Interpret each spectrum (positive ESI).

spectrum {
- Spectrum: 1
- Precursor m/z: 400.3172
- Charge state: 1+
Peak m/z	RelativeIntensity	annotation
114.092	100	C6H12NO+
327.228	61	C17H31N2O4+ (loss of C4H11N)
74.097	30	C4H12N+
243.170	25	C12H23N2O3+
226.144	20	C12H20NO3+
130.086	16	C6H12NO2+
225.160	6	C12H21N2O2+
57.071	4
59.050	3
112.076	3
198.149	2
}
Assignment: Best ion formula, uncertain: C21H42N3O4+. Confidence 0.55. tR 4.5 min.

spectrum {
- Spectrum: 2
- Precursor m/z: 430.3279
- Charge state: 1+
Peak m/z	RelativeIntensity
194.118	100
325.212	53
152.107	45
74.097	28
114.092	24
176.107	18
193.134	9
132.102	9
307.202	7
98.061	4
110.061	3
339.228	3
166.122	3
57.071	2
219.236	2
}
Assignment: By mass alone: 152.107 C9H14NO+, 132.102 C6H14NO2+, 114.092 C6H12NO+, 74.097 C4H12N+. tR 4.5 min.

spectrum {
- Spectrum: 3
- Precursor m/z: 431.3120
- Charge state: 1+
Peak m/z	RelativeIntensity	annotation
114.092	100	C6H12NO+
74.097	29	C4H12N+
216.159	11
109.065	9	C7H9O+
121.065	8	C8H9O+
213.091	7	C14H13O2+
95.050	7	C6H7O+
267.139	7
147.080	7	C10H11O+
207.118	6	C16H15+
115.095	6
201.091	6	C13H13O2+
149.060	6	C9H9O2+
119.086	6	C9H11+
311.164	6
57.070	6	C4H9+
83.050	5	C5H7O+
163.076	5	C10H11O2+
309.152	5
269.117	5
215.106	5
145.101	5	C11H13+
}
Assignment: [2M+H]+ of C11H21NO3; a weak lead is 6-(pentanoylamino)hexanoic acid, CCCCC(=O)NCCCCCC(=O)O or something close to it. Class: Fatty Acyls. Another ion of the same compound would help confirm this. Confidence 0.51. tR 4.4 min.

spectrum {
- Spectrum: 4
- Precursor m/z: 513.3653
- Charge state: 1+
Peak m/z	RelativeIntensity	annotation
114.092	100	C6H12NO+
74.097	23	C4H12N+
228.160	17	C12H22NO3+
440.275	13
218.805	11
227.176	8	C12H23N2O2+
245.185	5
180.102	4
132.102	4
422.262	3
95.050	3
308.198	3
96.081	3
166.800	3
199.112	2
100.040	2
149.058	2
97.065	2
}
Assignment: Ion C26H49N4O6+, likely [M+H]+ of C26H48N4O6; structure open. Class: Fatty Acyls. Confidence 0.73. tR 4.5 min.
Structure candidates for C26H48N4O6 [M+H]+, most likely first: CCCCNC(=O)CCC(=O)NCCCCCC(=O)NCCCCCC(=O)NCCCCCC(=O)O (in silico): 0.07; CC(=O)NCCCCCC(=O)NCCCCCC(=O)NCCCCCC(=O)NCCCCCC(=O)O: 0.05; none of these: 0.88

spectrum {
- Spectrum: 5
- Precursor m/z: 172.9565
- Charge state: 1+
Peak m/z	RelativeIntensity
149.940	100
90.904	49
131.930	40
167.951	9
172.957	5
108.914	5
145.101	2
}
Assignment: Reads as inorganic or metal-containing ion. Confidence 0.80. tR 4.6 min.

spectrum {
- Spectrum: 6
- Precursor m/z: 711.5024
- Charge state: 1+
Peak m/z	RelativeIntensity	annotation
114.092	100	C6H12NO+
228.160	33	C12H22NO3+
227.176	32	C12H23N2O2+
340.260	20
341.243	18	C16H31N5O3+•
209.165	16	C12H21N2O+
566.426	14
453.344	12
711.501	11	precursor
96.081	10	C6H10N+
357.286	9	C18H37N4O3+
244.202	8	C12H26N3O2+
454.329	7	C24H44N3O5+
131.118	7	C6H15N2O+
322.247	7
226.191	7
693.487	6
452.358	6
339.275	6
470.368	5
580.405	4
210.149	4
}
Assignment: Best ion formula, uncertain: C36H67N6O8+. Confidence 0.60. tR 4.4 min.
Structure candidates for C36H66N6O8 [M+H]+, most likely first: NC(=O)CCCCCNC(=O)CCCCCNC(=O)CCCCCNC(=O)CCCCCNC(=O)CCCCCNC(=O)CCCCC(=O)O (in silico): 0.10; none of these: 0.90

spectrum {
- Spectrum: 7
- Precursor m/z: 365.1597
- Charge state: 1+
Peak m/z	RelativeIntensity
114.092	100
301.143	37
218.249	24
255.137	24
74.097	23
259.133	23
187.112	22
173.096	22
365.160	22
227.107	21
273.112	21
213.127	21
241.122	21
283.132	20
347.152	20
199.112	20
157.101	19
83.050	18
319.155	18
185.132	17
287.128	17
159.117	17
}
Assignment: Ion C19H25O7+, likely [M+H]+ of C19H24O7; structure open. tR 4.6 min.

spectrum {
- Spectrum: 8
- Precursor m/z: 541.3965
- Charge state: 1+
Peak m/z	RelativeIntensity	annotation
114.092	100	C6H12NO+
468.307	68	C24H42N3O6+ (loss of C4H11N)
228.159	38	C12H22NO3+
224.128	29	C12H18NO3+
450.297	22
74.097	19	C4H12N+
206.118	13	C12H16NO2+
96.081	12	C6H10N+
245.185	11
227.176	10	C12H23N2O2+
83.050	9	C5H7O+
337.213	9	C18H29N2O4+
341.243	8
223.144	6	C12H19N2O2+
57.071	5	C4H9+
132.103	5	C6H14NO2+
209.164	4
384.251	4	C19H34N3O5+
340.260	4
209.758	4
95.086	4
409.694	3
}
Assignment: Best ion formula, uncertain: C28H53N4O6+. Another ion of the same compound would help confirm this. Confidence 0.90. tR 4.6 min.

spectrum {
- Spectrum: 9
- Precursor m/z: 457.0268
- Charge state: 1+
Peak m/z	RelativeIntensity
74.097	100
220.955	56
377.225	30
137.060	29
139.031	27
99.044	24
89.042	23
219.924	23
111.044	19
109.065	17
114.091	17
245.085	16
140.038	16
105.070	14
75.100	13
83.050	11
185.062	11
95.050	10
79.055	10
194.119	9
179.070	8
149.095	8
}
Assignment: By mass alone: 114.091 C6H12NO+, 111.044 C6H7O2+, 109.065 C7H9O+, 105.070 C8H9+, 99.044 C5H7O2+, 95.050 C6H7O+, 83.050 C5H7O+, 74.097 C4H12N+. tR 4.6 min.

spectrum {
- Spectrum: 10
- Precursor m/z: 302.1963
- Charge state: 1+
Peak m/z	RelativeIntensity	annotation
74.097	100	C4H12N+
57.071	15	C4H9+
220.812	13
114.092	10	C6H12NO+
256.140	8
162.091	6	C10H12NO+
158.105	4
228.103	3
94.093	3
199.076	3
115.096	3
}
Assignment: Best ion formula, uncertain: C15H28NO5+. A better scan would help confirm this. Confidence 0.77. tR 4.4 min.

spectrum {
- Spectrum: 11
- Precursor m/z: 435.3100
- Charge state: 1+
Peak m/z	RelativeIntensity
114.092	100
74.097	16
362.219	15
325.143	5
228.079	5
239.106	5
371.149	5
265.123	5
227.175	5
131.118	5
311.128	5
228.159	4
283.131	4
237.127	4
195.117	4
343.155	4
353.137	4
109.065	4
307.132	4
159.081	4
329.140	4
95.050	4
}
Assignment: By mass alone: 114.092 C6H12NO+, 74.097 C4H12N+. tR 4.4 min.

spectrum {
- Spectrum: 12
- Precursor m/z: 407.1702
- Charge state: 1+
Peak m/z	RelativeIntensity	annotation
89.060	100	C4H9O2+
114.092	52
73.029	34	C3H5O2+
133.086	27	C6H13O3+
80.055	20
90.064	13
74.097	13
58.042	12
87.045	12	C4H7O2+
102.068	11
228.159	8
262.121	8
124.081	7
115.095	7
371.149	6	C21H23O6+ (loss of 2 H2O)
227.106	6
325.144	6	C20H21O4+ (loss of CH6O4)
96.081	5
297.148	5
255.137	5
269.117	5
241.121	5
}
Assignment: Ion C21H27O8+, likely [M+H]+ of C21H26O8; structure open. Confidence 0.79. tR 4.5 min.

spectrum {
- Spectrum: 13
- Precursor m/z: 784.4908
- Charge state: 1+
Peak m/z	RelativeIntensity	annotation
89.060	100	C4H9O2+
133.086	38	C6H13O3+
87.045	18	C4H7O2+
177.112	8	C8H17O4+
114.092	7
131.071	4	C6H11O3+
227.175	3
228.159	3
73.065	3
711.503	2
107.071	2
}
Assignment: Likely HO-PEG17-OH, OCCOCCOCCOCCOCCOCCOCCOCCOCCOCCOCCOCCOCCOCCOCCOCCOCCO (C34H70O18, [M+NH4]+). Class: Organooxygen compounds. Confidence 0.87. tR 4.4 min.
Structure candidates for C34H70O18 [M+NH4]+, most likely first: HO-PEG17-OH, OCCOCCOCCOCCOCCOCCOCCOCCOCCOCCOCCOCCOCCOCCOCCOCCOCCO: 0.87; none of these: 0.13

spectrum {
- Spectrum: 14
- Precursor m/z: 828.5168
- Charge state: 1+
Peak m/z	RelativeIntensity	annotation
89.060	100	C4H9O2+
133.086	40	C6H13O3+
87.045	23	C4H7O2+
177.112	9
73.066	5	C4H9O+
219.757	4
131.070	3
107.071	3
}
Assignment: Tentatively OCCOCCOCCOCCOCCOCCOCCOCCOCCOCCOCCOCCOCCOCCOCCOCCOCCOCCO (C36H74O19, [M+NH4]+). Class: Organooxygen compounds. Confidence 0.70. tR 4.6 min.
Structure candidates for C36H74O19 [M+NH4]+, most likely first: OCCOCCOCCOCCOCCOCCOCCOCCOCCOCCOCCOCCOCCOCCOCCOCCOCCOCCO: 0.70; none of these: 0.30

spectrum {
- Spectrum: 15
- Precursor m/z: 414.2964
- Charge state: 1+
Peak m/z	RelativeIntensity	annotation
74.097	100	C4H12N+
114.092	99	C6H12NO+
89.060	67
133.086	23
80.055	13
73.029	11	C3H5O2+
341.207	11
132.102	11	C6H14NO2+
57.071	10	C4H9+
87.045	9	C4H7O2+
179.167	8
102.068	8
124.081	7
96.081	7	C6H10N+
210.113	5	C11H16NO3+
177.112	5
58.042	5
114.055	4
115.095	3
218.139	3
204.175	3
333.134	3
}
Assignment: Ion C21H40N3O5+, likely [M+H]+ of C21H39N3O5; structure open. Confidence 0.72. tR 4.5 min.

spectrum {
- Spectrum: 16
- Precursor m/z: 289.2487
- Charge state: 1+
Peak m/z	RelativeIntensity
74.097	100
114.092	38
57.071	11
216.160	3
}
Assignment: Candidate ion formulas, none certain: C15H33N2O3+ (85% of fragment height). If right, neutral C15H32N2O3, [M+H]+. If C15H33N2O3+: peaks explained: 114.092 C6H12NO+, 74.097 C4H12N+, 57.071 C4H9+. tR 4.4 min.

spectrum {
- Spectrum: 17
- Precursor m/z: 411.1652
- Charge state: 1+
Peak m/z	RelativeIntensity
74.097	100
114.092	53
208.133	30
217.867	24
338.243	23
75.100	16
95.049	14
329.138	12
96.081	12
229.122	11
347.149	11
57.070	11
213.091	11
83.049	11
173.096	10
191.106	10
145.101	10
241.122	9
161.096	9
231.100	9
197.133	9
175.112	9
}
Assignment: Ion formula C20H27O9+; adduct and structure open. A better scan would help confirm this. Some main peaks are unassigned, so the spectrum may be mixed. tR 4.6 min.

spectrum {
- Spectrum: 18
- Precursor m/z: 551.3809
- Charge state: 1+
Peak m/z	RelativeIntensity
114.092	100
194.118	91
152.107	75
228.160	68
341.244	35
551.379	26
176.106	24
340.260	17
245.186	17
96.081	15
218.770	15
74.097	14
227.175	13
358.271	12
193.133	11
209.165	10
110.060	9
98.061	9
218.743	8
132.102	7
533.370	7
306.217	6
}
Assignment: By mass alone: 152.107 C9H14NO+, 132.102 C6H14NO2+, 114.092 C6H12NO+, 110.060 C6H8NO+, 98.061 C5H8NO+, 96.081 C6H10N+, 74.097 C4H12N+. Candidate ion formulas, none certain: C29H51N4O6+ (81% of fragment height). tR 4.5 min.

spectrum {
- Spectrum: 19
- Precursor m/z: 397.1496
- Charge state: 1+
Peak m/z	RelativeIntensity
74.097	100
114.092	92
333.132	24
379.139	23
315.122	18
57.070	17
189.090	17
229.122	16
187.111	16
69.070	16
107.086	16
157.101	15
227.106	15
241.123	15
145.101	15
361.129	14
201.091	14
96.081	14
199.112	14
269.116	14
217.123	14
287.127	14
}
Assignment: Ion formula C19H25O9+; adduct and structure open. A better scan would help confirm this. tR 4.5 min.

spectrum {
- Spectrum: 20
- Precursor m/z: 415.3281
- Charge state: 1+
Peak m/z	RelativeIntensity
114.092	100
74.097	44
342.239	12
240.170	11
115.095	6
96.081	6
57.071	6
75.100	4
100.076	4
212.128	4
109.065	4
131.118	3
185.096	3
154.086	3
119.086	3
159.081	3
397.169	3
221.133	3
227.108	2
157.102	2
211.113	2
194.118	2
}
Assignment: By mass alone: 114.092 C6H12NO+, 96.081 C6H10N+, 74.097 C4H12N+. Candidate ion formulas, none certain: C21H43N4O4+ (68% of fragment height). tR 4.6 min.

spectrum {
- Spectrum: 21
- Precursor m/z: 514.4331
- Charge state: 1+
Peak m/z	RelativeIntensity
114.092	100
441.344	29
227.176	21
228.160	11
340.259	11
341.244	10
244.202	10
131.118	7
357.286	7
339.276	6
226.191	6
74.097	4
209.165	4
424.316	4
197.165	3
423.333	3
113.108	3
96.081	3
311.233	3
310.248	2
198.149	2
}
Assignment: By mass alone: 131.118 C6H15N2O+, 114.092 C6H12NO+. Candidate ion formulas, none certain: C27H56N5O4+ (81% of fragment height). tR 4.6 min.

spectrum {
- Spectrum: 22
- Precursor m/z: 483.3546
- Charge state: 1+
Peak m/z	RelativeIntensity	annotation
114.092	100	C6H12NO+
208.133	72	C12H18NO2+
96.081	42	C6H10N+
227.176	31	C12H23N2O2+
95.050	28	C6H7O+
451.328	25	C24H43N4O4+ (loss of CH4O)
74.097	15	C4H12N+
228.159	14	C12H22NO3+
67.055	14	C5H7+
207.149	13	C12H19N2O+
244.202	12
131.118	11	C6H15N2O+
320.233	8
127.075	7	C7H11O2+
226.192	7	C12H24N3O+
149.060	6	C9H9O2+
321.218	6	C18H29N2O3+
69.071	5	C5H9+
113.108	5	C6H13N2+
434.301	4
209.165	4	C12H21N2O+
303.328	4
}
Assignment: Ion C25H47N4O5+, likely [M+H]+ of C25H46N4O5; structure open. Confidence 0.87. tR 4.5 min.

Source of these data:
Source given for the study: environmental samples
MS platform: Q Exactive
Sample: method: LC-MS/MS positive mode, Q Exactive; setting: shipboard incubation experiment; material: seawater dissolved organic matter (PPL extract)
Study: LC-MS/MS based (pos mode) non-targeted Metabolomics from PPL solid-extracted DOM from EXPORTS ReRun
